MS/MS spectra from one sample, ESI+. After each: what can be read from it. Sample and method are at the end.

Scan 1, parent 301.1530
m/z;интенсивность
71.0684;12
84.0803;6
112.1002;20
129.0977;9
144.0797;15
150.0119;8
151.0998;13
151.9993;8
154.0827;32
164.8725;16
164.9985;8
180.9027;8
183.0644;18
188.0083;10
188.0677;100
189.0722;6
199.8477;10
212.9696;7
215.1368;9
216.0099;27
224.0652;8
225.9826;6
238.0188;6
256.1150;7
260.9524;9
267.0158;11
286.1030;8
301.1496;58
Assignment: Fragments with one fitting formula: 144.0797 C10H10N+, 84.0803 C5H10N+. No confident formula. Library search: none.

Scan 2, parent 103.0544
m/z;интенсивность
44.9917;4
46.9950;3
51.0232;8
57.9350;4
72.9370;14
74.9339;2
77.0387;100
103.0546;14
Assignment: Best ion formula, uncertain: C8H7+.
Assigned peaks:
51.0232 = C4H3+ (C4H4 lost)
77.0387 = C6H5+ (C2H2 lost)
103.0546 = C8H7+ precursor

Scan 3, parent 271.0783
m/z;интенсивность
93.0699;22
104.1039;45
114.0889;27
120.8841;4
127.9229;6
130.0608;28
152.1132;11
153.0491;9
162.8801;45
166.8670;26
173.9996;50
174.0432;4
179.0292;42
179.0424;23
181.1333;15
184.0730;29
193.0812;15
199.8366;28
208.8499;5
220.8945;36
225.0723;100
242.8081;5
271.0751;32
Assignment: Neutral losses: CH2O2 to 225.0723. Fragments with one fitting formula: 93.0699 C7H9+. No confident formula. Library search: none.

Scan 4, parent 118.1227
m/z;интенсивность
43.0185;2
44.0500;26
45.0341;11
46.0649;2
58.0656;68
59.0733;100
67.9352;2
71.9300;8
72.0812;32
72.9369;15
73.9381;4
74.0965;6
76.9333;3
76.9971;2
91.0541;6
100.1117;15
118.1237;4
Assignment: [M+H]+ of C6H15NO, probably N,N-Diethylethanolamine, CCN(CC)CCO. Class: Organonitrogen compounds.
Chance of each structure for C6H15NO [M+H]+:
N,N-Diethylethanolamine, CCN(CC)CCO (79%)
something else (21%)
Assigned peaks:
44.0500 = C2H6N+ (C4H10O lost)
45.0341 = C2H5O+ (C4H11N lost)
58.0656 = C3H8N+ (C3H8O lost)
72.0812 = C4H10N+ (C2H6O lost)
74.0965 = C4H12N+ (C2H4O lost)
100.1117 = C6H14N+ (H2O lost)
118.1237 = C6H16NO+ precursor

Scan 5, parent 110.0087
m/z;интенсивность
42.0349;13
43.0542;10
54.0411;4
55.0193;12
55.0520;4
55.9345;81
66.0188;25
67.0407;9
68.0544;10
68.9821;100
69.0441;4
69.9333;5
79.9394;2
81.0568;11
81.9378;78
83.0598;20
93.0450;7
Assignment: Reads as inorganic or metal-containing ion.

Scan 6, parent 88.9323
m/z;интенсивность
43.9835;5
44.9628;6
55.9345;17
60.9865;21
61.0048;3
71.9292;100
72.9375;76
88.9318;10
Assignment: Reads as inorganic or metal-containing ion.

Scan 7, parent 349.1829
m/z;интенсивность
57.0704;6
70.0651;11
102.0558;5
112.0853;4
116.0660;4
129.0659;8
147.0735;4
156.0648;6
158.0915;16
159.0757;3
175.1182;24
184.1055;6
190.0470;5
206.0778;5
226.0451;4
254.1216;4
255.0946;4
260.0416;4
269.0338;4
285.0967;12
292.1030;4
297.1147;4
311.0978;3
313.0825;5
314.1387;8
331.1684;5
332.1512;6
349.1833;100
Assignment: Fragments with one fitting formula: 159.0757 C6H11N2O3+, 158.0915 C6H12N3O2+, 129.0659 C5H9N2O2+, 70.0651 C4H8N+, 57.0704 C4H9+. No confident formula. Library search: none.

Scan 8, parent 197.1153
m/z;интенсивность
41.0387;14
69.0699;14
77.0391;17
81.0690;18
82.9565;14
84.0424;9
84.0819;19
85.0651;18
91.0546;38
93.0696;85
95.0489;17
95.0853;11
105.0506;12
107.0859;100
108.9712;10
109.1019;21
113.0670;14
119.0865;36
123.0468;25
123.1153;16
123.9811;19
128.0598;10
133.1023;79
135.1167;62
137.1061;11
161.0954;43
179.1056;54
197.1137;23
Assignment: Neutral losses: C2H2O3 to 123.1153. Fragments with one fitting formula: 135.1167 C10H15+, 95.0853 C7H11+, 95.0489 C6H7O+, 93.0696 C7H9+, 85.0651 C5H9O+, 81.0690 C6H9+, 69.0699 C5H9+, 41.0387 C3H5+. No confident formula. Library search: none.

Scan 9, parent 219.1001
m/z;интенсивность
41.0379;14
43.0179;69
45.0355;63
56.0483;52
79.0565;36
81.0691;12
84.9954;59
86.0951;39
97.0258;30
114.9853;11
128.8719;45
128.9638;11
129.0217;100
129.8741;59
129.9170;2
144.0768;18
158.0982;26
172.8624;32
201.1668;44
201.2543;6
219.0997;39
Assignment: Fragments with one fitting formula: 81.0691 C6H9+, 43.0179 C2H3O+, 41.0379 C3H5+. No confident formula. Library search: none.

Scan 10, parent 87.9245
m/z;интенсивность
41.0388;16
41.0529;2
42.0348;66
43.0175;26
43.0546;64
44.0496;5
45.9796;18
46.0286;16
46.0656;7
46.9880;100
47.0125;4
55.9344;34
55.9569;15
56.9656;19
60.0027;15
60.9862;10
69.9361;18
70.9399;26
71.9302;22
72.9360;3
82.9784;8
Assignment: Reads as inorganic or metal-containing ion.

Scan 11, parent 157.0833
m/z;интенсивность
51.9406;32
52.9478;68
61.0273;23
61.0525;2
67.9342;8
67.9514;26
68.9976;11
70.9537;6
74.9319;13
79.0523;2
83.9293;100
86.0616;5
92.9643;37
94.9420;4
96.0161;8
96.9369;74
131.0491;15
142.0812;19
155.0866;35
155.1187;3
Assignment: Reads as inorganic or metal-containing ion.

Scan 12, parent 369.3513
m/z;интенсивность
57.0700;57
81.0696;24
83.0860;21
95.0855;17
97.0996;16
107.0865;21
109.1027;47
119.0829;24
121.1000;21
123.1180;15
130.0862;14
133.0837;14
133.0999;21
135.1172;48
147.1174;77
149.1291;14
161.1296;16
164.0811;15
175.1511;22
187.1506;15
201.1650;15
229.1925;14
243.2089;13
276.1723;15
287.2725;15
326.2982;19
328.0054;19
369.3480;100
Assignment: Fragments with one fitting formula: 135.1172 C10H15+, 130.0862 C6H12NO2+, 95.0855 C7H11+, 83.0860 C6H11+, 81.0696 C6H9+, 57.0700 C4H9+. No confident formula. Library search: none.

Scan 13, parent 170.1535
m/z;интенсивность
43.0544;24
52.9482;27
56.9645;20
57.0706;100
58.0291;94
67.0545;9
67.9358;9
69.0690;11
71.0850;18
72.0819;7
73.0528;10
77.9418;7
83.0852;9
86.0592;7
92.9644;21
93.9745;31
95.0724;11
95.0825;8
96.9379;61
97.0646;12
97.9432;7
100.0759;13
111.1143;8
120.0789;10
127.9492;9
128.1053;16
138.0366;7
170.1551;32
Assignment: Best ion formula, uncertain: C10H20NO+.
Assigned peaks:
43.0544 = C3H7+ (C7H13NO lost)
57.0706 = C4H9+ (C6H11NO lost)
58.0291 = C2H4NO+ (C8H16 lost)
67.0545 = C5H7+ (C5H13NO lost)
69.0690 = C5H9+ (C5H11NO lost)
71.0850 = C5H11+ (C5H9NO lost)
83.0852 = C6H11+ (C4H9NO lost)
86.0592 = C4H8NO+ (C6H12 lost)
97.0646 = C6H9O+ (C4H11N lost)
100.0759 = C5H10NO+ (C5H10 lost)
170.1551 = C10H20NO+ precursor

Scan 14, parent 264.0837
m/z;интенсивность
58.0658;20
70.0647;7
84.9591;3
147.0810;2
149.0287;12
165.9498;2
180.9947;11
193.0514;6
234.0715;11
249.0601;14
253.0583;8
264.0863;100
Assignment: Neutral losses: CH2O to 234.0715. Fragments with one fitting formula: 70.0647 C4H8N+. No confident formula. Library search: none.

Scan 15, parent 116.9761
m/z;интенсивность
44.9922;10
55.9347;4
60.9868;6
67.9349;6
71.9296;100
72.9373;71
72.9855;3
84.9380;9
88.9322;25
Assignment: Reads as inorganic or metal-containing ion.

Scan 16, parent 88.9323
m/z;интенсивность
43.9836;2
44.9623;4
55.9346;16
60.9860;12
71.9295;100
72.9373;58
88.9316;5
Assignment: Reads as inorganic or metal-containing ion.

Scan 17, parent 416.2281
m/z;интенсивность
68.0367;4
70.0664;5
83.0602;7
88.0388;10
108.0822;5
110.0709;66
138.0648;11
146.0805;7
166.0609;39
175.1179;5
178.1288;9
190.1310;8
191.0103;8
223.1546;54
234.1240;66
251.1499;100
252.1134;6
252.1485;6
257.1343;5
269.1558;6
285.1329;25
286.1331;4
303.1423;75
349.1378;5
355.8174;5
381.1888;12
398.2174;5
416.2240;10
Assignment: Tentatively CC(C)CC(N)C(=O)NC(Cc1cnc[nH]1)C(=O)NC(Cc1ccccc1)C(=O)O or a related isomer (C21H29N5O4, [M+H]+). Class: Polypeptides.
Chance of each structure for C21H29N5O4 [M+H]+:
CC(C)CC(N)C(=O)NC(Cc1cnc[nH]1)C(=O)NC(Cc1ccccc1)C(=O)O (51%)
CCC(C)C(N)C(=O)NC(Cc1cnc[nH]1)C(=O)NC(Cc1ccccc1)C(=O)O (6%)
something else (43%)
Assigned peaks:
83.0602 = C4H7N2+
88.0388 = C3H6NO2+
110.0709 = C5H8N3+
146.0805 = C6H12NO3+
166.0609 = C7H8N3O2+
175.1179 = C6H15N4O2+
178.1288 = C5H16N5O2+
223.1546 = C11H19N4O+ (C10H11NO3 lost)
234.1240 = C12H16N3O2+ (C9H14N2O2 lost)
251.1499 = C12H19N4O2+ (C9H11NO2 lost)
252.1134 = C15H14N3O+ (C6H16N2O3 lost)
252.1485 = C16H18N3+ (C5H12N2O4 lost)
285.1329 = C15H17N4O2+ (C6H13NO2 lost)
286.1331 = C19H16N3+ (C2H14N2O4 lost)
398.2174 = C21H28N5O3+ (H2O lost)
416.2240 = C21H30N5O4+ precursor

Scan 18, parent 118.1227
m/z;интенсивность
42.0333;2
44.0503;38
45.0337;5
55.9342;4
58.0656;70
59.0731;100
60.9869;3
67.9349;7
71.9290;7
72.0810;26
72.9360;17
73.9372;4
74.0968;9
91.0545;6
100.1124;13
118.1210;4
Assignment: [M+H]+ of C6H15NO, probably N,N-Diethylethanolamine, CCN(CC)CCO.
Chance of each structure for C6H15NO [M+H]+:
N,N-Diethylethanolamine, CCN(CC)CCO (78%)
something else (22%)
Assigned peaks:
44.0503 = C2H6N+ (C4H10O lost)
45.0337 = C2H5O+ (C4H11N lost)
58.0656 = C3H8N+ (C3H8O lost)
72.0810 = C4H10N+ (C2H6O lost)
74.0968 = C4H12N+ (C2H4O lost)
100.1124 = C6H14N+ (H2O lost)
118.1210 = C6H16NO+ precursor

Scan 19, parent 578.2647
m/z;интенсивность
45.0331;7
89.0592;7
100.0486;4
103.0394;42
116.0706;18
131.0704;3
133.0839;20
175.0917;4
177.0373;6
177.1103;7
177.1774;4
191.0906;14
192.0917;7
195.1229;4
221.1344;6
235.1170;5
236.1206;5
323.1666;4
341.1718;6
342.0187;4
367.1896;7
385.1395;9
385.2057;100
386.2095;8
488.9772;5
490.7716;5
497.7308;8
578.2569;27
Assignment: Ion C22H44NO16+, likely [M+NH4]+ of C22H40O16; structure open. A better scan would help confirm this.
Chance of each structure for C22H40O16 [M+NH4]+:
O=C(COCCOCCOCCOCCOCCOCCOCCO)OC1OC(C(=O)O)C(O)C(O)C1O (in silico) (13%)
something else (87%)
Assigned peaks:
45.0331 = C2H5O+
89.0592 = C4H9O2+
103.0394 = C4H7O3+
191.0906 = C8H15O5+
235.1170 = C10H19O6+
385.2057 = C16H33O10+ (C6H11NO6 lost)

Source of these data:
Species: Homo sapiens
Mass spectrometer: 6545 Q-TOF LC/MS
Project: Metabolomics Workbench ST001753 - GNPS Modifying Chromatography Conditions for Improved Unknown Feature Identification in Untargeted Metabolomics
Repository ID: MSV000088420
